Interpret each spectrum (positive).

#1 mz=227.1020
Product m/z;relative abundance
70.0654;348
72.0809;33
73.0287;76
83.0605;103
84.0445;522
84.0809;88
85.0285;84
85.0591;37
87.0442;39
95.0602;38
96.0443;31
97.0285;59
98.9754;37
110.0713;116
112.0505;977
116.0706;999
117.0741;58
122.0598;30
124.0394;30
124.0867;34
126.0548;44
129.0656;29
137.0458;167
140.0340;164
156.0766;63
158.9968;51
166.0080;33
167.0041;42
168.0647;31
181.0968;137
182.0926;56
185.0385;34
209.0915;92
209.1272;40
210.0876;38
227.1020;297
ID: Neutral losses: CH2O2 to 181.0968. C10H15N2O4+; most likely C10H14N2O4 as [M+H]+. No structure assigned. Confidence 0.83. RT 20 s.
Candidates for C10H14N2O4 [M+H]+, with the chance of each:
  PyroGlu-Pro, O=C1CCC(C(=O)N2CCCC2C(=O)O)N1: 29%
  not listed: 71%

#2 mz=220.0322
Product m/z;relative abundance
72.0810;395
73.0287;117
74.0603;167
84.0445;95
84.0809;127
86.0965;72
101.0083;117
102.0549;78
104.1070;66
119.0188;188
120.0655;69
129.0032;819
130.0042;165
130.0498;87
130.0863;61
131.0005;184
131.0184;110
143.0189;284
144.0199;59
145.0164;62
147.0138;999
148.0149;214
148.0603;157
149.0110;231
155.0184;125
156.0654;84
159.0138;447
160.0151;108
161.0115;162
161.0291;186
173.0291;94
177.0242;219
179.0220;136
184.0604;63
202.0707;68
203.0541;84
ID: Low-mass fragments fit 84.0445 C4H6NO+, 73.0287 C3H5O2+. No confident formula. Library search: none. RT 18 s.

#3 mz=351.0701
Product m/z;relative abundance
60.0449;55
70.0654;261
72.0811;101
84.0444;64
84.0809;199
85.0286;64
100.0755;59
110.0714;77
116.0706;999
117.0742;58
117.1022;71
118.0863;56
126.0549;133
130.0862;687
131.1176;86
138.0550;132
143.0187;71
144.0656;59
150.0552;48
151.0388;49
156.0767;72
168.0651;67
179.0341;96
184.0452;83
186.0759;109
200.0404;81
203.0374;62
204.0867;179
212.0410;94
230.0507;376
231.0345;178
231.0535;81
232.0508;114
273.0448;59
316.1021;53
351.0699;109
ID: Low-mass fragments fit 144.0656 C6H10NO3+, 117.1022 C5H13N2O+, 116.0706 C5H10NO2+, 85.0286 C4H5O2+, 84.0809 C5H10N+, 84.0444 C4H6NO+, 72.0811 C4H10N+, 70.0654 C4H8N+. Often a marker: 84.0809 (lysine or pipecolate immonium), 70.0654 (proline immonium); isomers are possible. No confident formula. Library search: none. RT 19 s.

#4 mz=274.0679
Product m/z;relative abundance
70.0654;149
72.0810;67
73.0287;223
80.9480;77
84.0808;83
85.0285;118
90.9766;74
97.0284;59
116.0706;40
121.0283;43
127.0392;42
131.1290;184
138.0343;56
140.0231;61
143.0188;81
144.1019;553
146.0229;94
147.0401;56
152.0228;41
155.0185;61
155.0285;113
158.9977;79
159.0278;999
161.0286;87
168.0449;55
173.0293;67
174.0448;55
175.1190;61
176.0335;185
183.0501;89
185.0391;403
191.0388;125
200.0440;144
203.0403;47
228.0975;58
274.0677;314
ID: Low-mass fragments fit 85.0285 C4H5O2+, 84.0808 C5H10N+, 73.0287 C3H5O2+, 72.0810 C4H10N+, 70.0654 C4H8N+. No confident formula. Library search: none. RT 18 s.

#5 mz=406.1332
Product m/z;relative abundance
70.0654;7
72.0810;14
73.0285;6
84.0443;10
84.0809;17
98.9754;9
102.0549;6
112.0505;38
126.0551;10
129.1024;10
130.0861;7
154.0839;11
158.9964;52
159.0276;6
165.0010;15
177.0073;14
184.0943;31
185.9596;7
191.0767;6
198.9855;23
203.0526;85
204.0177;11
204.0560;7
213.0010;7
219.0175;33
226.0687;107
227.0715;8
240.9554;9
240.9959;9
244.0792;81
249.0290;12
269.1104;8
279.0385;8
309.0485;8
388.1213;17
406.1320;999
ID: Neutral losses: H2O to 388.1213, C6H10O5 to 244.0792, C6H12O6 to 226.0687, C8H13NO5 to 203.0526. Tentatively Gal.beta.1-4GlcNAc, CC(=O)NC1C(O)OC(CO)C(OC2OC(CO)C(O)C(O)C2O)C1O or a related isomer (C14H25NO11, [M+Na]+). A better scan would help confirm this. Confidence 0.65. RT 18 s.

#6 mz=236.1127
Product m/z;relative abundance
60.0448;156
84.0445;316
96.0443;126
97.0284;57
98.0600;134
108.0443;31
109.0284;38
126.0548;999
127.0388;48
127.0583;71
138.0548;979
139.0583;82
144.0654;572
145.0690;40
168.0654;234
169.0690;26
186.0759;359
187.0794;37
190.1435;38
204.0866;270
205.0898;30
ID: Neutral losses: CH4O to 204.0866. Likely Methyl 2-acetamido-2-deoxy-glucopyranoside, COC1OC(CO)C(O)C(O)C1NC(C)=O or a close isomer (C9H17NO6, [M+H]+). Class: Organooxygen compounds. Confidence 0.84. RT 21 s.
Candidates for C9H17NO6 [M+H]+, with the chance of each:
  Methyl 2-acetamido-2-deoxy-glucopyranoside, COC1OC(CO)C(O)C(O)C1NC(C)=O: 30%
  COC1OC(CO)C(O)C(NC(C)=O)C1O: 4%
  COC1OC(C(O)CO)C(O)C1NC(C)=O: 3%
  not listed: 63%

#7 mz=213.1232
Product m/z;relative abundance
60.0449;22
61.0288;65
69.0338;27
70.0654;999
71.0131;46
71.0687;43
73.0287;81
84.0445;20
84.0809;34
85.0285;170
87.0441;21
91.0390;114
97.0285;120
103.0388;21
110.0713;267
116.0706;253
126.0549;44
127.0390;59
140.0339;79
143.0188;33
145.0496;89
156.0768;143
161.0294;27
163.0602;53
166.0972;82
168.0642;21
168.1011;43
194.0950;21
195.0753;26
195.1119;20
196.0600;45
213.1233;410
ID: C10H17N2O3+; most likely C10H16N2O3 as [M+H]+. No structure assigned. Class: Carboxylic acids and derivatives. Confidence 0.90. RT 20 s.
Candidates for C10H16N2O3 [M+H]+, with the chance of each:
  Pro-Pro, O=C(O)C1CCCN1C(=O)C1CCCN1: 41%
  not listed: 59%

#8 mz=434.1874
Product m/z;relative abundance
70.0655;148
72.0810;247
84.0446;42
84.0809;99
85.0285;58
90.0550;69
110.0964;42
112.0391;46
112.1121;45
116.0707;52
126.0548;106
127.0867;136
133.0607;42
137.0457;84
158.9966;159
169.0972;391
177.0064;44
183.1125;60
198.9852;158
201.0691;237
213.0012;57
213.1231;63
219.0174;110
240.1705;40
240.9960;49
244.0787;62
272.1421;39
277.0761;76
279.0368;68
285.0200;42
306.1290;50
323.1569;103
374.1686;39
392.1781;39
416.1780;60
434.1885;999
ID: Neutral losses: H2O to 416.1780. C17H32N5O4S2+; most likely C17H31N5O4S2 as [M+H]+. No structure assigned. A better scan would help confirm this. Confidence 0.78. RT 20 s.

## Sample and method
Source: Mus musculus
Mass spectrometer: Q Exactive
Preparation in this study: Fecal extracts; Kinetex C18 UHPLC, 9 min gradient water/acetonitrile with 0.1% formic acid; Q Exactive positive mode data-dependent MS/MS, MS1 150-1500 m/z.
This injection: material: feces; strain: C57BL/6N; method: C18 UHPLC, Q Exactive, positive mode
Study: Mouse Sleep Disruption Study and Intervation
Tags: Sleep Disruption
